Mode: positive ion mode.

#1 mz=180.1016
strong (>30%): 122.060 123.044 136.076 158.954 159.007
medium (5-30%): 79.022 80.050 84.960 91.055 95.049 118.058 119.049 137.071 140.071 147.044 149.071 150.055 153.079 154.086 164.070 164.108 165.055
Ion C10H14NO2+, likely [M+H]+ of C10H13NO2; structure open. (p = 0.83). Elutes at 2.6 min.
Annotated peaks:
- m/z 164.070 C9H10NO2+ (loss of CH4)
- m/z 154.086 C8H12NO2+ (loss of C2H2)
- m/z 150.055 C8H8NO2+ (loss of C2H6)
- m/z 140.071 C7H10NO2+ (loss of C3H4)
- m/z 136.076 C8H10NO+ (loss of C2H4O)
- m/z 123.044 C7H7O2+ (loss of C3H7N)
- m/z 122.060 C7H8NO+ (loss of C3H6O)
- m/z 119.049 C8H7O+ (loss of C2H7NO)
- m/z 95.049 C6H7O+ (loss of C4H7NO)
- m/z 91.055 C7H7+ (loss of C3H7NO2)
- m/z 80.050 C5H6N+ (loss of C5H8O2)

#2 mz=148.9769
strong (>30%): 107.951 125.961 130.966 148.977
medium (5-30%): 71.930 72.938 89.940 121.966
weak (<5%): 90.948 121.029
Likely iron adduct ion: FeC2H7NO3+. (p = 0.97). Elutes at 2.6 min.

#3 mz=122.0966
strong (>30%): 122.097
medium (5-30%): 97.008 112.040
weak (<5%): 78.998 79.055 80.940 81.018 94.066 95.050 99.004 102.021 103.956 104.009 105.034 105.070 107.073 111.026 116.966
Ion formula probably C8H12N+. A better scan would help confirm this. Elutes at 2.7 min.

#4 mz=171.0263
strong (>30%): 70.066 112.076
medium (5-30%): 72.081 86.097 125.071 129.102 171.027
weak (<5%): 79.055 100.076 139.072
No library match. No confident formula. Elutes at 2.7 min.

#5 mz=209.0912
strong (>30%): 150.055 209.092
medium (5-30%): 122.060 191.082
Ion C10H13N2O3+, likely [M+H]+ of C10H12N2O3; structure open. (p = 0.74). Elutes at 2.7 min.
Annotated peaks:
- m/z 209.092 precursor
- m/z 191.082 C10H11N2O2+ (loss of H2O)
- m/z 150.055 C8H8NO2+ (loss of C2H5NO)
- m/z 122.060 C7H8NO+ (loss of C3H5NO2)

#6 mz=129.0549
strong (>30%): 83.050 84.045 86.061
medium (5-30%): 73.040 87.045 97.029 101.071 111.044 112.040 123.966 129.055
Ion formula probably C6H9O3+. This spectrum alone may not be enough to confirm it. Elutes at 2.7 min.

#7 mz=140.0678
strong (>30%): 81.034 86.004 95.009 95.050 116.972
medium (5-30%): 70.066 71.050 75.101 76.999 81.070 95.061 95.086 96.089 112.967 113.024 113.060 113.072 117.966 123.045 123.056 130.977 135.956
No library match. No confident formula. Precursor loses C2H7N to 95.009. By mass alone: 95.086 C7H11+, 95.061 C5H7N2+, 81.070 C6H9+. Elutes at 2.7 min.

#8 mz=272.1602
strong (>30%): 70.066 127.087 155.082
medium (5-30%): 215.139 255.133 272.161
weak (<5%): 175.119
Tentatively Gly-Pro-Val, CC(C)C(NC(=O)C1CCCN1C(=O)CN)C(=O)O or a related isomer (C12H21N3O4, [M+H]+). (p = 0.68). Elutes at 2.7 min.
Chance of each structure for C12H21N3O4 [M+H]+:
- 0.68 Gly-Pro-Val, CC(C)C(NC(=O)C1CCCN1C(=O)CN)C(=O)O
- 0.32 none of these
Annotated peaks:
- m/z 272.161 precursor
- m/z 215.139 C10H19N2O3+ (loss of C2H3NO)
- m/z 155.082 C7H11N2O2+ (loss of C5H11NO2)
- m/z 127.087 C6H11N2O+ (loss of C6H11NO3)
- m/z 70.066 C4H8N+

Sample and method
Species: Streptomyces scabies
Mass spectrometer: Q Exactive
This injection: genotype: wild type; medium: OBA; extract: methanol
Title: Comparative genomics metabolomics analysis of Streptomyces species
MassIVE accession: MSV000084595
